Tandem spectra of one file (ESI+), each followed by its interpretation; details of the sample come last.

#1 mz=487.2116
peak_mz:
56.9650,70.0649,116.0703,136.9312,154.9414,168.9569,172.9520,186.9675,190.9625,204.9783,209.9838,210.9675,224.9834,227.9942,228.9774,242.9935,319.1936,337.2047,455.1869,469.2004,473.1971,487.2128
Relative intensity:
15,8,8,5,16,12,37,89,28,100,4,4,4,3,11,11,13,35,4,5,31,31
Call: Small ions: 116.0703 C5H10NO2+, 70.0649 C4H8N+. Collision energy 27.5.

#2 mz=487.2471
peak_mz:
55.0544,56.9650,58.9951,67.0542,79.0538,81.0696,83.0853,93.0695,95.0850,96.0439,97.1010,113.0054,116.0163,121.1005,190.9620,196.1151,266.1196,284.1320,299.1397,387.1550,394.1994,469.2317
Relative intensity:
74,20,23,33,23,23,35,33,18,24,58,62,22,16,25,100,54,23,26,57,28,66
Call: Tentative composition C23H39N2O7S+. Confidence 0.53. Collision energy 27.5.

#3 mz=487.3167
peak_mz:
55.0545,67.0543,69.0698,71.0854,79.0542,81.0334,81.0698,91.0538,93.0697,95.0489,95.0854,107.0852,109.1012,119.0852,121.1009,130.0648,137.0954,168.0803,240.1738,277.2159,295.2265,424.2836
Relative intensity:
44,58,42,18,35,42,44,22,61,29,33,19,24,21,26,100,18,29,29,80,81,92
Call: Tentative composition C28H43N2O5+. Confidence 0.83. Collision energy 27.5.

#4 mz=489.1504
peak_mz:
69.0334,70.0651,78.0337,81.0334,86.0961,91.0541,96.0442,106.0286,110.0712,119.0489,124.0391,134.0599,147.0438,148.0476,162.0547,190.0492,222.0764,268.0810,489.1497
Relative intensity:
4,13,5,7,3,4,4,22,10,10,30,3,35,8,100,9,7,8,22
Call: Ranked ion formulas (unconfirmed): C23H25N2O10+ (95% of fragment height). The first would be C23H24N2O10 as [M+H]+. Small ions: 124.0391 C6H6NO2+, 81.0334 C5H5O+, 78.0337 C5H4N+, 70.0651 C4H8N+. Collision energy 27.5.

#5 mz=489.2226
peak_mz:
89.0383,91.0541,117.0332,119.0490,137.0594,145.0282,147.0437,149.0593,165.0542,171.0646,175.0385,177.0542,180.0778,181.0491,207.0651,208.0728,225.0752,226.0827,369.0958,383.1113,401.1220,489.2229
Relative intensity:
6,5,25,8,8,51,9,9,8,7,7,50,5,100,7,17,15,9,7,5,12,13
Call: C25H33N2O8+; most likely C25H32N2O8 as [M+H]+. No structure assigned. Confidence 0.86. Collision energy 27.5.
Structure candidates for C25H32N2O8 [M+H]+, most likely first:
- COc1cc(C=CC(=O)NCCCCN)ccc1OC(CO)C(=O)c1cc(OC)c(O)c(OC)c1 (in silico): 0.18
- not listed: 0.82

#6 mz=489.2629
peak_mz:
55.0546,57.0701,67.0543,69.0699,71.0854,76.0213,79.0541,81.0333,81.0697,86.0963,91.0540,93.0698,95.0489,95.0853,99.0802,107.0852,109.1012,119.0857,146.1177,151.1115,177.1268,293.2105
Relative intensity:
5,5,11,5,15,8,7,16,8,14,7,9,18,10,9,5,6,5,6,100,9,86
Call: Ranked ion formulas (unconfirmed): C23H41N2O7S+ (100% of fragment height). Small ions: 151.1115 C10H15O+, 95.0489 C6H7O+, 86.0963 C5H12N+, 81.0333 C5H5O+, 71.0854 C5H11+. Collision energy 27.5.

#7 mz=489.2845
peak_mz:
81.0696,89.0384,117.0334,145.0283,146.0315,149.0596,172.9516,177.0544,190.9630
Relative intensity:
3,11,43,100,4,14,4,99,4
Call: Tentative composition C28H41O7+. Confidence 0.77. Collision energy 27.5.

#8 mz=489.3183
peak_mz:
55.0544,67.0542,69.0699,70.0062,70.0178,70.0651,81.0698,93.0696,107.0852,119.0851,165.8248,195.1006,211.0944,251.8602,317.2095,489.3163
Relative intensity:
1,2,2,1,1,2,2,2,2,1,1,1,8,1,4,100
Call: Small ions: 93.0696 C7H9+, 81.0698 C6H9+, 70.0651 C4H8N+, 69.0699 C5H9+, 67.0542 C5H7+. Collision energy 27.5.

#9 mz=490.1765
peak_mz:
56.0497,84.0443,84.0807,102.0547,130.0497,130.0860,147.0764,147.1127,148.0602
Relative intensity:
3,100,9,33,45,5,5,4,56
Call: Reads as magnesium adduct ion (MgC17H30N4O11+). Confidence 0.56. Collision energy 27.5.

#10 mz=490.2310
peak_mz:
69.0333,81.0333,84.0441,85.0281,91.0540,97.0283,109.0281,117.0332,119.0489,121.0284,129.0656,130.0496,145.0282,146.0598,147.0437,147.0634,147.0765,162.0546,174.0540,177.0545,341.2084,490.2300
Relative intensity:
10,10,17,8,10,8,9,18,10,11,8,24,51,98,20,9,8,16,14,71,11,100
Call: Ranked ion formulas (unconfirmed): C26H33N3NaO5+ (96% of fragment height). Small ions: 130.0496 C5H8NO3+, 91.0540 C7H7+, 84.0441 C4H6NO+, 81.0333 C5H5O+, 69.0333 C4H5O+. Collision energy 27.5.

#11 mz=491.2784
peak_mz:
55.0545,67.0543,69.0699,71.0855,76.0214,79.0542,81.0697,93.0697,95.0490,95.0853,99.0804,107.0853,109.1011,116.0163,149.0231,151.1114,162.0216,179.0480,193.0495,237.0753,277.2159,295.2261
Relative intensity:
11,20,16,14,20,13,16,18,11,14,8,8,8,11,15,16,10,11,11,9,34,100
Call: Ranked ion formulas (unconfirmed): C23H43N2O7S+ (100% of fragment height). Small ions: 151.1114 C10H15O+, 93.0697 C7H9+, 81.0697 C6H9+, 69.0699 C5H9+, 67.0543 C5H7+. Collision energy 27.5.

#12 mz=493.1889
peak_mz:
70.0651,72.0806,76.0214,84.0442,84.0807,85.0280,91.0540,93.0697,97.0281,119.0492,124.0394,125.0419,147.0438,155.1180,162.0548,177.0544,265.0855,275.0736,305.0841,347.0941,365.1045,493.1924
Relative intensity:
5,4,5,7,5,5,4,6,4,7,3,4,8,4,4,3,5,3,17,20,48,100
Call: Small ions: 93.0697 C7H9+, 85.0280 C4H5O2+, 84.0807 C5H10N+, 84.0442 C4H6NO+, 70.0651 C4H8N+. Collision energy 27.5.

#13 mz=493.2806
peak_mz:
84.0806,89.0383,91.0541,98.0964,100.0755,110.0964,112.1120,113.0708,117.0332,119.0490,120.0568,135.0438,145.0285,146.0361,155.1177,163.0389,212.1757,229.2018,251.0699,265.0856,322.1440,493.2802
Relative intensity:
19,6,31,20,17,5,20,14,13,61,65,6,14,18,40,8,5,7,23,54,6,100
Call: C28H37N4O4+; most likely C28H36N4O4 as [M+H]+. No structure assigned. Confidence 0.77. Collision energy 27.5.
Structure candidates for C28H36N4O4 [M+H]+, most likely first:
- O=C1C2c3cc(ccc3OC2c2ccc(O)cc2)C2CC(O)=NCCCN1CCCCNCCCN2: 0.24
- O=C1CC2NCCCNCCCCN(CCCN1)C(=O)C=Cc1ccc(O)c(c1)Oc1ccc2cc1: 0.20
- O=C1CC2NCCCNCCCCN(CCCN1)C(=O)C1c3c(cccc32)OC1c1ccc(O)cc1: 0.06
- O=C1CC2NCCCCNCCCN(CCCN1)C(=O)C1c3cc2ccc3OC1c1ccc(O)cc1: 0.03
- not listed: 0.47

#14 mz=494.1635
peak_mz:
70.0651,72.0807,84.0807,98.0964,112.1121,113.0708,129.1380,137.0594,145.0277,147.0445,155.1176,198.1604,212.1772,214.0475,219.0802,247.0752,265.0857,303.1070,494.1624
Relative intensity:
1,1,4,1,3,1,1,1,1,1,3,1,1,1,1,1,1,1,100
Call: Small ions: 155.1176 C8H15N2O+, 112.1121 C7H14N+, 98.0964 C6H12N+, 84.0807 C5H10N+, 70.0651 C4H8N+. Collision energy 27.5.

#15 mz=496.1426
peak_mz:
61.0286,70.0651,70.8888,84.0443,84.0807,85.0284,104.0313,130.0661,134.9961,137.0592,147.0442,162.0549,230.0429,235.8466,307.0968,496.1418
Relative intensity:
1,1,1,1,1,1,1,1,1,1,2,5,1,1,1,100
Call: Small ions: 85.0284 C4H5O2+, 84.0807 C5H10N+, 84.0443 C4H6NO+, 70.0651 C4H8N+, 61.0286 C2H5O2+. Collision energy 27.5.

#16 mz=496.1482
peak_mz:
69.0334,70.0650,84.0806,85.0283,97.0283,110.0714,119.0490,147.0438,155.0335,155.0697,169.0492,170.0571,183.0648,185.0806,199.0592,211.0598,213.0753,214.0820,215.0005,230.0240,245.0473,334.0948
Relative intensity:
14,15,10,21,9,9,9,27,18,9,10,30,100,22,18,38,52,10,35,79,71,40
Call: Ranked ion formulas (unconfirmed): C19H30NO12S+ (97% of fragment height). Neutral losses: C6H10O5 to 334.0948. Small ions: 155.0335 C7H7O4+, 85.0283 C4H5O2+, 84.0806 C5H10N+, 70.0650 C4H8N+, 69.0334 C4H5O+. Collision energy 27.5.

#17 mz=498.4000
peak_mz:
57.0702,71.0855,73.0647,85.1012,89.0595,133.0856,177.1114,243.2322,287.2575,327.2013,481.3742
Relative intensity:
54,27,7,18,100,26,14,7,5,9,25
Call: [M+NH4]+ of C25H52O8; a weak lead is CCCCCCCCCCCOCCOCCOCCOCCOCCOCCOCCO or something close to it. Confidence 0.52. Collision energy 27.5.
Structure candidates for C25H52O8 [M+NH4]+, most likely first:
- CCCCCCCCCCOCC(C)OCCOCCOCCOCCOCCOCCO: 0.30
- CCCCCCCCCCCOCCOCCOCCOCCOCCOCCOCCO: 0.12
- not listed: 0.58

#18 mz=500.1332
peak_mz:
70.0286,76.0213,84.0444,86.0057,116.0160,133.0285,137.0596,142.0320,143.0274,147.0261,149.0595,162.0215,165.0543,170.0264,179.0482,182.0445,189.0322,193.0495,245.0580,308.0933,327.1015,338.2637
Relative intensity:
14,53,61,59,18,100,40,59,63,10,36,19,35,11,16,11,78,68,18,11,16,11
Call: Tentative composition C20H26N3O10S+. Class: Carboxylic acids and derivatives. Confidence 0.55. Collision energy 27.5.

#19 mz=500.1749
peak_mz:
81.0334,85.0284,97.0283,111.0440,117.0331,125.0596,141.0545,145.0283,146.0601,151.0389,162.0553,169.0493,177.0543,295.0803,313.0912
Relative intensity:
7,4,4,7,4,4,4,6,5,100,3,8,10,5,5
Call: [M+NH4]+ of C22H26O12; a weak lead is COc1cc(C(=O)OCC2OC(Oc3cc(OC)c(O)c(OC)c3)C(O)C(O)C2O)ccc1O or something close to it. Confidence 0.52. Collision energy 27.5.

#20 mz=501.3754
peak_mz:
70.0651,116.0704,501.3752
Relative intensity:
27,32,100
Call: Small ions: 116.0704 C5H10NO2+, 70.0651 C4H8N+. Collision energy 27.5.

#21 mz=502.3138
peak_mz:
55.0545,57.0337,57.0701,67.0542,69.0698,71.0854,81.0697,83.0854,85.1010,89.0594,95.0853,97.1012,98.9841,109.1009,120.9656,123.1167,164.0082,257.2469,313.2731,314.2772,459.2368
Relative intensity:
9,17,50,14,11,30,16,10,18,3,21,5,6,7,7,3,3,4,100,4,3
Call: Likely the lipid LPG 16:0 (C22H45O9P, [M+NH4]+). Confidence 0.74. Collision energy 27.5.

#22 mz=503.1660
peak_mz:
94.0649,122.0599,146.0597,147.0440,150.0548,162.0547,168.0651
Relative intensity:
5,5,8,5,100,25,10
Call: Ranked ion formulas (unconfirmed): C24H27N2O10+ (100% of fragment height). Small ions: 168.0651 C8H10NO3+. Collision energy 27.5.

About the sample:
Species named by the depositors: Zea mays
Acquired on: Q Exactive
Project: Reference metabolome of Zea mays, several tissues, redundant spectra removed
